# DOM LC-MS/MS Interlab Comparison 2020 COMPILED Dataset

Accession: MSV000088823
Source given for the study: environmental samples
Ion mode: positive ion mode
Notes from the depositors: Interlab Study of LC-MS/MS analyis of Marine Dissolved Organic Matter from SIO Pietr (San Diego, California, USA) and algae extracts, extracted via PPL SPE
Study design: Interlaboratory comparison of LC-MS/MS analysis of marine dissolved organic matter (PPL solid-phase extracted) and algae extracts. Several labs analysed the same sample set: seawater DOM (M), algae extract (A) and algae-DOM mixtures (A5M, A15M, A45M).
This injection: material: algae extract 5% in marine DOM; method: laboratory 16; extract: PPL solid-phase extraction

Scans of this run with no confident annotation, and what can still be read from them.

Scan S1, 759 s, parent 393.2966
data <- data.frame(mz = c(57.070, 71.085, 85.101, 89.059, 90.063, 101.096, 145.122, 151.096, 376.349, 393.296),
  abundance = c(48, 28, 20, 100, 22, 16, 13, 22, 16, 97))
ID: [M+Na]+ of C22H42O4, probably Di(2-ethylhexyl) adipate, CCCCC(CC)COC(=O)CCCCC(=O)OCC(CC)CCCC. Another ion of the same compound would help confirm this. Estimated probability 0.75.
Peaks:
- 57.070 C4H9+ from *CCCC
- 71.085 C5H11+
- 85.101 C6H13+
- 101.096 C6H13O+
- 145.122 C8H17O2+
- 151.096 C6H15O4+
- 393.296 precursor

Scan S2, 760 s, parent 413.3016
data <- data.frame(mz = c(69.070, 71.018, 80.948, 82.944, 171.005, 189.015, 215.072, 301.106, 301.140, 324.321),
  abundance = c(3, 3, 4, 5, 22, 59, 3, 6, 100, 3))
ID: The ion is C22H46KO4+. Another ion of the same compound would help confirm this.

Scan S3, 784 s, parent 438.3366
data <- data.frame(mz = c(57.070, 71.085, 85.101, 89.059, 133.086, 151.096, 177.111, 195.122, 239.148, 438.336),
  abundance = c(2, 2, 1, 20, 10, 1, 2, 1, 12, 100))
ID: By mass alone: 133.086 C6H13O3+, 89.059 C4H9O2+, 85.101 C6H13+, 71.085 C5H11+, 57.070 C4H9+.

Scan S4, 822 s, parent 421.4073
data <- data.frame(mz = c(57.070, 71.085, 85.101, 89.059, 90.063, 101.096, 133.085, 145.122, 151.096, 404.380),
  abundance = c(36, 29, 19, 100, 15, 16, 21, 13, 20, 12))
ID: Neutral losses: NH3 to 404.380. By mass alone: 145.122 C8H17O2+, 133.085 C6H13O3+, 101.096 C6H13O+, 89.059 C4H9O2+, 85.101 C6H13+, 71.085 C5H11+, 57.070 C4H9+.

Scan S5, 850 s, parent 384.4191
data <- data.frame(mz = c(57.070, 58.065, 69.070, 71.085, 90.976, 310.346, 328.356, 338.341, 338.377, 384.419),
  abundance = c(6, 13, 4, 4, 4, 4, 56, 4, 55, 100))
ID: Tentative formulas, best first: C25H54NO+ (74% of fragment height). Top candidate: [M+H]+ of C25H53NO. Assuming C25H54NO+: fragment formulas: 338.377 C23H48N+, 328.356 C21H46NO+, 310.346 C21H44N+, 71.085 C5H11+, 69.070 C5H9+, 58.065 C3H8N+, 57.070 C4H9+. Neutral losses: C2H6O to 338.377, C4H8 to 328.356.
